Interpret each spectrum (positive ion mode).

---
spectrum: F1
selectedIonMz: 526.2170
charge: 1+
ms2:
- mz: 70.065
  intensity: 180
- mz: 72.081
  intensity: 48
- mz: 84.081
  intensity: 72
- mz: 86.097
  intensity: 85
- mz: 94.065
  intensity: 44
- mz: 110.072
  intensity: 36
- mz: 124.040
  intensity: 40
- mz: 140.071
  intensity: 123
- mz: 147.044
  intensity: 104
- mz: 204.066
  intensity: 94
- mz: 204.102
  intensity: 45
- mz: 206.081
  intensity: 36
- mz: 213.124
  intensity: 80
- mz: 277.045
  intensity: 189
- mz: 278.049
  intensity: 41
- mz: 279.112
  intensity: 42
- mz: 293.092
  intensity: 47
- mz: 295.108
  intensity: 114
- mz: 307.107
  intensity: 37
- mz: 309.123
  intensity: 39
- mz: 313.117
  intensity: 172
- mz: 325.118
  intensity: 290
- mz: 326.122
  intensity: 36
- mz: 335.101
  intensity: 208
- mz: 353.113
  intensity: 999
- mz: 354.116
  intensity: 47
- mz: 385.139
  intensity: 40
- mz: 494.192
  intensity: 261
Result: Best ion formula, uncertain: C27H32N3O8+. RT = 3.0 min.
Peaks:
494.192 = C26H28N3O7+ (loss of CH4O)
385.139 = C20H21N2O6+ (loss of C7H11NO2)
353.113 = C19H17N2O5+ (loss of C8H15NO3)
335.101 = C19H15N2O4+ (loss of C8H17NO4)
325.118 = C18H17N2O4+
313.117 = C17H17N2O4+
295.108 = C17H15N2O3+
293.092 = C17H13N2O3+
279.112 = C17H15N2O2+
277.045 = C12H9N2O6+
213.124 = C10H17N2O3+
204.102 = C12H14NO2+
204.066 = C11H10NO3+
147.044 = C9H7O2+
140.071 = C7H10NO2+
124.040 = C6H6NO2+
94.065 = C6H8N+
86.097 = C5H12N+
84.081 = C5H10N+
72.081 = C4H10N+
70.065 = C4H8N+

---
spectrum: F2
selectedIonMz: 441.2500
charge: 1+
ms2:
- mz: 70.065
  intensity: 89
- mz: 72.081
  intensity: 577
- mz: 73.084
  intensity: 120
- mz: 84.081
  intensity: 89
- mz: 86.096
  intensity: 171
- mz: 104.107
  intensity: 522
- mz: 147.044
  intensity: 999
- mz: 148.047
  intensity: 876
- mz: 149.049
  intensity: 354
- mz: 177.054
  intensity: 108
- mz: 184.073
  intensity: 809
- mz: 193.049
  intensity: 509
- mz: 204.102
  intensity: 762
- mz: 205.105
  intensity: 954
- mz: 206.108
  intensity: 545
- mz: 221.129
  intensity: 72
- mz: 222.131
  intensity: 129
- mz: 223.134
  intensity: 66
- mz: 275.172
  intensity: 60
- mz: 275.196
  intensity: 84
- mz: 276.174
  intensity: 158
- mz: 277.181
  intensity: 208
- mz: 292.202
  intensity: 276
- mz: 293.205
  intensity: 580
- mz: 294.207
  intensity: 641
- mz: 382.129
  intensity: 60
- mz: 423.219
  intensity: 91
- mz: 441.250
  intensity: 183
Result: Small ions: 104.107 C5H14NO+, 86.096 C5H12N+, 84.081 C5H10N+, 72.081 C4H10N+, 70.065 C4H8N+. RT = 3.0 min

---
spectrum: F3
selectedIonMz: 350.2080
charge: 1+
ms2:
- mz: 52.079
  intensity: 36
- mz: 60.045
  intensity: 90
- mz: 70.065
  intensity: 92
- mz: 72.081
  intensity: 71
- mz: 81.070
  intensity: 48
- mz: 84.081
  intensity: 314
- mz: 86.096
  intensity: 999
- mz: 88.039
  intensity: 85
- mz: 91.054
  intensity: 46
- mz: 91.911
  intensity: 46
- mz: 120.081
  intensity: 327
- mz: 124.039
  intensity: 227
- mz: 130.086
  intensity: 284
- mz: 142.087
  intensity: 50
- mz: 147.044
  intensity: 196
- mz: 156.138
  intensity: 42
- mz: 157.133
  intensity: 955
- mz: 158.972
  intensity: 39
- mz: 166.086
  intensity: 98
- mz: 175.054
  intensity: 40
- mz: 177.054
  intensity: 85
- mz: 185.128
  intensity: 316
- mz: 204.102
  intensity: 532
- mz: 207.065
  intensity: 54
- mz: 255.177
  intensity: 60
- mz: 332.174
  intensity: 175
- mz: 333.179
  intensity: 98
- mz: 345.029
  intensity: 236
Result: Tentatively Ala-Leu-Phe, CC(C)CC(NC(=O)C(C)N)C(=O)NC(Cc1ccccc1)C(=O)O or a related isomer (C18H27N3O4, [M+H]+). A better scan would help confirm this. RT = 3.1 min.
Ranked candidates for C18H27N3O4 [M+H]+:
0.33 Ala-Leu-Phe, CC(C)CC(NC(=O)C(C)N)C(=O)NC(Cc1ccccc1)C(=O)O
0.03 Ala-Ile-Phe, CCC(C)C(NC(=O)C(C)N)C(=O)NC(Cc1ccccc1)C(=O)O
0.03 Ala-Phe-Leu, CC(C)CC(NC(=O)C(Cc1ccccc1)NC(=O)C(C)N)C(=O)O
0.61 not listed
Peaks:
333.179 = C18H25N2O4+ (loss of NH3)
332.174 = C18H24N2O4+•
207.065 = C11H11O4+ (loss of C7H17N3)
204.102 = C12H14NO2+ (loss of C6H14N2O2)
185.128 = C9H17N2O2+ (loss of C9H11NO2)
177.054 = C10H9O3+ (loss of C8H19N3O)
166.086 = C9H12NO2+ (loss of C9H16N2O2)
157.133 = C8H17N2O+ (loss of C10H11NO3)
156.138 = C9H18NO+ (loss of C9H10N2O3)
147.044 = C9H7O2+
142.087 = C7H12NO2+
130.086 = C6H12NO2+
124.039 = C6H6NO2+
120.081 = C8H10N+
91.054 = C7H7+
88.039 = C3H6NO2+
86.096 = C5H12N+
84.081 = C5H10N+
81.070 = C6H9+
72.081 = C4H10N+
70.065 = C4H8N+
60.045 = C2H6NO+

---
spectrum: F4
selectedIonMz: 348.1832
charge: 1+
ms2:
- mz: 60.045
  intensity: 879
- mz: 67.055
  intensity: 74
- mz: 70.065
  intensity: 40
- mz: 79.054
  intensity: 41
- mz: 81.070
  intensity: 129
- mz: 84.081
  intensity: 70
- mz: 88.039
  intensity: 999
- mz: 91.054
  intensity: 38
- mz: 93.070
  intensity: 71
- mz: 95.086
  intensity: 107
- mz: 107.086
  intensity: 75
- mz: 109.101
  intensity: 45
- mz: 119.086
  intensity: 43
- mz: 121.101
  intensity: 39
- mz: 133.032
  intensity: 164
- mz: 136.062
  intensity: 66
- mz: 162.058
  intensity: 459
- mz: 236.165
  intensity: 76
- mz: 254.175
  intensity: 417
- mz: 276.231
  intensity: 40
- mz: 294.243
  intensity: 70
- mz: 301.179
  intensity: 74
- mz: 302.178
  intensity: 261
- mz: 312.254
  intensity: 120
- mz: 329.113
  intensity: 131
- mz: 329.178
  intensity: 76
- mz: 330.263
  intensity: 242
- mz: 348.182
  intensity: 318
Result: C16H30NO5S+; most likely C16H29NO5S as [M+H]+. No structure assigned. Likely class: Carboxylic acids and derivatives. A better scan would help confirm this. RT = 3.1 min.
Ranked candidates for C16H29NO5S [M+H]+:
0.12 CSCCC(NC(=O)CCCCCCCCCC(=O)O)C(=O)O (in silico)
0.88 not listed
Peaks:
348.182 = C16H30NO5S+ precursor
302.178 = C15H28NO3S+ (loss of CH2O2)
254.175 = C14H24NO3+ (loss of C2H6O2S)
236.165 = C14H22NO2+ (loss of C2H8O3S)
162.058 = C6H12NO2S+ (loss of C10H18O3)
133.032 = C5H9O2S+
119.086 = C9H11+
109.101 = C8H13+
107.086 = C8H11+
95.086 = C7H11+
93.070 = C7H9+
88.039 = C3H6NO2+
84.081 = C5H10N+
81.070 = C6H9+
79.054 = C6H7+
70.065 = C4H8N+
67.055 = C5H7+
60.045 = C2H6NO+

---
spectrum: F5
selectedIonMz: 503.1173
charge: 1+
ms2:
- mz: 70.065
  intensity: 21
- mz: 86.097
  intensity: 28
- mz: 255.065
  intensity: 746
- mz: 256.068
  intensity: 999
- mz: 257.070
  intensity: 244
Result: Composition C24H23O12+; not identified further. Much of the strong signal is not assigned to this ion. RT = 3.1 min

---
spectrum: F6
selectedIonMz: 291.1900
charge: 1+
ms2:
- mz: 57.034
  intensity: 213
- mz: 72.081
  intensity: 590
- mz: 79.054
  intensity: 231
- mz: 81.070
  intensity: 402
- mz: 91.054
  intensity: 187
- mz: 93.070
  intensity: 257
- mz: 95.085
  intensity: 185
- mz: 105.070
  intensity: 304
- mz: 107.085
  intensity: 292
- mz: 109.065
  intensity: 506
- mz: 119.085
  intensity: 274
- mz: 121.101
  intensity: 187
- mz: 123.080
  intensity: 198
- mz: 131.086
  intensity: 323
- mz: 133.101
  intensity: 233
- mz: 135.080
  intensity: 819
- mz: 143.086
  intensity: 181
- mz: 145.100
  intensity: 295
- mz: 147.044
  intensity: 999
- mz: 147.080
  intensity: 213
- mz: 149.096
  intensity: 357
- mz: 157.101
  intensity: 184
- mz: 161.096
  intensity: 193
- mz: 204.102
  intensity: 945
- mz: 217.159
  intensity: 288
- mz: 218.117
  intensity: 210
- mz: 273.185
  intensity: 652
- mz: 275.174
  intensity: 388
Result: Small ions: 157.101 C12H13+, 145.100 C11H13+, 143.086 C11H11+, 133.101 C10H13+, 131.086 C10H11+, 121.101 C9H13+, 119.085 C9H11+, 107.085 C8H11+, 105.070 C8H9+, 95.085 C7H11+, 93.070 C7H9+, 91.054 C7H7+, 81.070 C6H9+, 79.054 C6H7+, 72.081 C4H10N+, 57.034 C3H5O+. RT = 3.1 min

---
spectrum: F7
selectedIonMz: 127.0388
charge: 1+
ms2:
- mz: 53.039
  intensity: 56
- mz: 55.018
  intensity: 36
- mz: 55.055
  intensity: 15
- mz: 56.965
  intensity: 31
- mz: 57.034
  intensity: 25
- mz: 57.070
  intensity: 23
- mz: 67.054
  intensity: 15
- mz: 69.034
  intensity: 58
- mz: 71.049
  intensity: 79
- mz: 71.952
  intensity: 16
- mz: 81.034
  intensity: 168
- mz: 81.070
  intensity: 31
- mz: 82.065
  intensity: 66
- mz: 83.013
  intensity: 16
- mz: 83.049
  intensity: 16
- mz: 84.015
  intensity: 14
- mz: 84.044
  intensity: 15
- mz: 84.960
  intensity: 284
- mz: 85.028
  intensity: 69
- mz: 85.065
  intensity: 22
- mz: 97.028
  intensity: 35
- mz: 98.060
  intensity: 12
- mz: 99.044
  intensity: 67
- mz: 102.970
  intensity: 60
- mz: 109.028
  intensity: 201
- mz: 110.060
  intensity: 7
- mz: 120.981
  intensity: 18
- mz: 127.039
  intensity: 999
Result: Composition C6H7O3+; not identified further. RT = 3.1 min.
Peaks:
127.039 = C6H7O3+ precursor
109.028 = C6H5O2+ (loss of H2O)
99.044 = C5H7O2+ (loss of CO)
97.028 = C5H5O2+ (loss of CH2O)
85.028 = C4H5O2+ (loss of C2H2O)
83.049 = C5H7O+ (loss of CO2)
83.013 = C4H3O2+ (loss of C2H4O)
81.034 = C5H5O+ (loss of CH2O2)
71.049 = C4H7O+ (loss of C2O2)
69.034 = C4H5O+ (loss of C2H2O2)
57.034 = C3H5O+ (loss of C3H2O2)
55.055 = C4H7+ (loss of C2O3)
55.018 = C3H3O+ (loss of C3H4O2)
53.039 = C4H5+ (loss of C2H2O3)

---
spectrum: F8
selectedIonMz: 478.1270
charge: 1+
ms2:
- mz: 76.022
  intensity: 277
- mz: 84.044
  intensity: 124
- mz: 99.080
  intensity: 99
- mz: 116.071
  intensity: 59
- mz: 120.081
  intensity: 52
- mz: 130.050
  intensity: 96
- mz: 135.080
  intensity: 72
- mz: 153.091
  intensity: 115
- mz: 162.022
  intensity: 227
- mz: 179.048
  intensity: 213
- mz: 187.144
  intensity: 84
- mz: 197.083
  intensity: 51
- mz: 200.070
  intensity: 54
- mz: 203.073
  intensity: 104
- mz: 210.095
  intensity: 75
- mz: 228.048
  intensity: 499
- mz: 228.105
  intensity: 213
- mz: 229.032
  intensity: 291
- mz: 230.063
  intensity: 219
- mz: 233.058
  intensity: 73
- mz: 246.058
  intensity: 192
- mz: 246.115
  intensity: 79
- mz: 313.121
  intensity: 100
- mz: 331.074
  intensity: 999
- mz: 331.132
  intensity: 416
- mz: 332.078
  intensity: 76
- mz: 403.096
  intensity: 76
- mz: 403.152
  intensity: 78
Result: Tentatively CC1=C(SCC(NC(=O)CCC(N)C(=O)O)C(=O)NCC(=O)O)C(=O)c2ccccc2C1=O or a related isomer (C21H23N3O8S, [M+H]+). Likely class: Carboxylic acids and derivatives. A better scan would help confirm this. RT = 3.1 min.
Ranked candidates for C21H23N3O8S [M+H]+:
0.30 CC1=C(SCC(NC(=O)CCC(N)C(=O)O)C(=O)NCC(=O)O)C(=O)c2ccccc2C1=O
0.10 CC1=C(SCC(NC(=O)C(N)CCC(=O)O)C(=O)NCC(=O)O)C(=O)c2ccccc2C1=O
0.60 not listed
Peaks:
403.096 = C19H19N2O6S+ (loss of C2H5NO2)
331.132 = C20H17N3O2+•
331.074 = C16H15N2O4S+ (loss of C5H9NO4)
246.058 = C13H12NO2S+
233.058 = C8H13N2O4S+
230.063 = C13H12NOS+
229.032 = C13H9O2S+
228.105 = C11H18NO2S+
228.048 = C13H10NOS+
210.095 = C11H16NOS+
203.073 = C9H15O3S+
162.022 = C5H8NO3S+
153.091 = C9H13O2+
135.080 = C9H11O+
130.050 = C5H8NO3+
120.081 = C8H10N+
116.071 = C5H10NO2+
99.080 = C6H11O+
84.044 = C4H6NO+
76.022 = C2H6NS+

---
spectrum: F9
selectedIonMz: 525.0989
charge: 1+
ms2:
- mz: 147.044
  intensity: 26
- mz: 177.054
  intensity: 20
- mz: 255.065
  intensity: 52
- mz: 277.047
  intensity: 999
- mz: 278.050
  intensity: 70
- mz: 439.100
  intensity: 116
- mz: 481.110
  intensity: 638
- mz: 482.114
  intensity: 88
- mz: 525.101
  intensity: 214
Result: Likely Malonyldaidzin, O=C(O)CC(=O)OCC1OC(Oc2ccc3c(=O)c(-c4ccc(O)cc4)coc3c2)C(O)C(O)C1O or a close isomer (C24H22O12, [M+Na]+). RT = 3.2 min.
Ranked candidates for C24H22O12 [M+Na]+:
0.43 Malonyldaidzin, O=C(O)CC(=O)OCC1OC(Oc2ccc3c(=O)c(-c4ccc(O)cc4)coc3c2)C(O)C(O)C1O
0.07 O=C(O)CC(=O)OCC1OC(Oc2cc(O)c3c(=O)c(-c4ccccc4)coc3c2)C(O)C(O)C1O
0.50 not listed
Peaks:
525.101 = C24H22NaO12+ precursor
481.110 = C23H22NaO10+ (loss of CO2)
439.100 = C21H20NaO9+ (loss of C3H2O3)
277.047 = C15H10NaO4+
255.065 = C15H11O4+

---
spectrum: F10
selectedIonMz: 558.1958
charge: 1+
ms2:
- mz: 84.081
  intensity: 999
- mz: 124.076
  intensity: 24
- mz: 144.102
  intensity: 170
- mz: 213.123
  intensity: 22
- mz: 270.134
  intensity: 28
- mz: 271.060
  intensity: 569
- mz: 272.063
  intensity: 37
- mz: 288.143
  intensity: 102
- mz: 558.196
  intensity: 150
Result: Formula candidates: C28H32NO11+ (93% of fragment height). Assuming C28H32NO11+: peaks explained: 288.143 C13H22NO6+, 271.060 C15H11O5+. RT = 3.2 min

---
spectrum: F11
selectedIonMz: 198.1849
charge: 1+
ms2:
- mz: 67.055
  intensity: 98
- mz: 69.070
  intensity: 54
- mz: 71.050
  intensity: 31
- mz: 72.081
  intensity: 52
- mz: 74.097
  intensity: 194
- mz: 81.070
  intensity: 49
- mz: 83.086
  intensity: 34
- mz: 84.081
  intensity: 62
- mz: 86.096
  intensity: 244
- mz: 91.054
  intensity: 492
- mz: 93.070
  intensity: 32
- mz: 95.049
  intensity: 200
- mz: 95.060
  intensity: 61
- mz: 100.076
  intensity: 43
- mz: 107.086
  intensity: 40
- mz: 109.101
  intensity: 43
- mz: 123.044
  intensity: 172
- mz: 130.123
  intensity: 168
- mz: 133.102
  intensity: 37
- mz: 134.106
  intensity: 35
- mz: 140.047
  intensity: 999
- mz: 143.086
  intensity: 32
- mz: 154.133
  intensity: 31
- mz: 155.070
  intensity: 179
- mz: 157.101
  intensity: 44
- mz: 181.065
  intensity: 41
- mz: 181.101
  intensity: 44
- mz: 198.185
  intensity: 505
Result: Best ion formula, uncertain: C12H24NO+. RT = 3.2 min

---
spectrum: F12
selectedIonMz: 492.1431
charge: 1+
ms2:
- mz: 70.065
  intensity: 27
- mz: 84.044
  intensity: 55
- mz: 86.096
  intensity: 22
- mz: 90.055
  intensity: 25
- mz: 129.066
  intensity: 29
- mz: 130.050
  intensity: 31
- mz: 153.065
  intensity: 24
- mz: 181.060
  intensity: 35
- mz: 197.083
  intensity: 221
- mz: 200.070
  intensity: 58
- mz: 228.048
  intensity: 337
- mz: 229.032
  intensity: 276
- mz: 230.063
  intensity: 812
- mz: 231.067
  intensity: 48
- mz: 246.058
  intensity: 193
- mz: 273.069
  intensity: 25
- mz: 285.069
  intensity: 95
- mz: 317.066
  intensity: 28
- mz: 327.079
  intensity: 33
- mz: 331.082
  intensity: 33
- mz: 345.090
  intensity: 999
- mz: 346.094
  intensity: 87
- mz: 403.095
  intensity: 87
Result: Small ions: 84.044 C4H6NO+. Formula candidates: C22H26N3O8S+ (100% of fragment height). RT = 3.2 min

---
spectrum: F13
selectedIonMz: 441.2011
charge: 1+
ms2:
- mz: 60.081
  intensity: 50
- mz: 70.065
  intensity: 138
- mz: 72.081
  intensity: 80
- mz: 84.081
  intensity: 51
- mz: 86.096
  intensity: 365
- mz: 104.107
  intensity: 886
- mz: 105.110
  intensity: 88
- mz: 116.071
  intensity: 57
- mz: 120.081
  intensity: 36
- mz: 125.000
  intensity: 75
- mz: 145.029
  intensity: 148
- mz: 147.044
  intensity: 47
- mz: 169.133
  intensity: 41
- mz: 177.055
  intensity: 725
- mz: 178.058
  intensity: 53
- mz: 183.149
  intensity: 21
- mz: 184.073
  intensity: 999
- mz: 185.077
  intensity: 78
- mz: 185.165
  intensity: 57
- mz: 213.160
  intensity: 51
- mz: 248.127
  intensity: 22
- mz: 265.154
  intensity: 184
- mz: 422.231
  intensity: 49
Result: Formula candidates: C24H29N2O6+ (90% of fragment height). The first would be C24H28N2O6 as [M+H]+. Assuming C24H29N2O6+: fragment formulas: 265.154 C14H21N2O3+, 213.160 C11H21N2O2+, 185.165 C10H21N2O+, 177.055 C10H9O3+, 169.133 C9H17N2O+, 147.044 C9H7O2+, 145.029 C9H5O2+, 116.071 C5H10NO2+, 104.107 C5H14NO+, 86.096 C5H12N+, 84.081 C5H10N+, 72.081 C4H10N+, 70.065 C4H8N+, 60.081 C3H10N+. RT = 3.2 min

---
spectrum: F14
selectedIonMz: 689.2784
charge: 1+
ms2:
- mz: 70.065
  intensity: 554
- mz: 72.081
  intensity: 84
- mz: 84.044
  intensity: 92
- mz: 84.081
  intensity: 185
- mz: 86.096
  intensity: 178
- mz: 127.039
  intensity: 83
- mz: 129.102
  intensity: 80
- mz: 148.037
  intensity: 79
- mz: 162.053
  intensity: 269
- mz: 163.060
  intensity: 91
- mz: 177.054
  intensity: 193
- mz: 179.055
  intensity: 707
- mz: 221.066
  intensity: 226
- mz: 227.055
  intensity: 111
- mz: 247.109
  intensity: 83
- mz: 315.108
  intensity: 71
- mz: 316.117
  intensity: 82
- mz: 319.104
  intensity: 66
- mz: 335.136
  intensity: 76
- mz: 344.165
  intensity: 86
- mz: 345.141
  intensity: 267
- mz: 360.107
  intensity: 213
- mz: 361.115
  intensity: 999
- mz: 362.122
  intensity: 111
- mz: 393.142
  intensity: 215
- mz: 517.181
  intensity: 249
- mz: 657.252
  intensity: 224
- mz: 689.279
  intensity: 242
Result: Best ion formula, uncertain: C34H42N4NaO10+. Another ion of the same compound would help confirm this. RT = 3.2 min.
Peaks:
689.279 = C34H42N4NaO10+ precursor
657.252 = C33H38N4NaO9+ (loss of CH4O)
360.107 = C18H18NO7+
316.117 = C17H18NO5+
247.109 = C16H16NaO+
179.055 = C6H11O6+
177.054 = C10H9O3+
162.053 = C7H6N4O+•
148.037 = C6H7NNaO2+
129.102 = C6H13N2O+
127.039 = C6H7O3+
86.096 = C5H12N+
84.081 = C5H10N+
84.044 = C4H6NO+
72.081 = C4H10N+
70.065 = C4H8N+

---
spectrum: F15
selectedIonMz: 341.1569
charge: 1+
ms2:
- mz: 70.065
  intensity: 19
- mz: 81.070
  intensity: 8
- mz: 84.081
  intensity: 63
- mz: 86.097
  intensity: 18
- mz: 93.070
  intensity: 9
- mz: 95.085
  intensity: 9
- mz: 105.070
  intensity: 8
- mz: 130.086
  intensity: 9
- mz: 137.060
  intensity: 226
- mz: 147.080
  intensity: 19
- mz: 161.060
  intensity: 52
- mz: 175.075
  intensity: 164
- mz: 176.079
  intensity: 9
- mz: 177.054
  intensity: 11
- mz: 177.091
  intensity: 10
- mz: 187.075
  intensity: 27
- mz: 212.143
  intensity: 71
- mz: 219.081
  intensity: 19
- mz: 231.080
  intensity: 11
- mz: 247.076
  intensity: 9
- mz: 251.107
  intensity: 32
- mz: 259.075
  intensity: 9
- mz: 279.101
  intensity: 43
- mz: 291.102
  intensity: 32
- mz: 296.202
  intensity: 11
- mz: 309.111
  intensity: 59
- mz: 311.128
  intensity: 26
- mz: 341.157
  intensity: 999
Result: Small ions: 86.097 C5H12N+, 84.081 C5H10N+, 70.065 C4H8N+. RT = 3.2 min

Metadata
Source given for the study: C57BL/6N
MS platform: Q Exactive
Material: control food
Time: post stress
Latitude and longitude as deposited: 42.06 N, 87.67 W
Extract: methanol-water (1:1)
Method: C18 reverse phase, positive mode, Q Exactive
Study: ONR Primary - Stool
Accession: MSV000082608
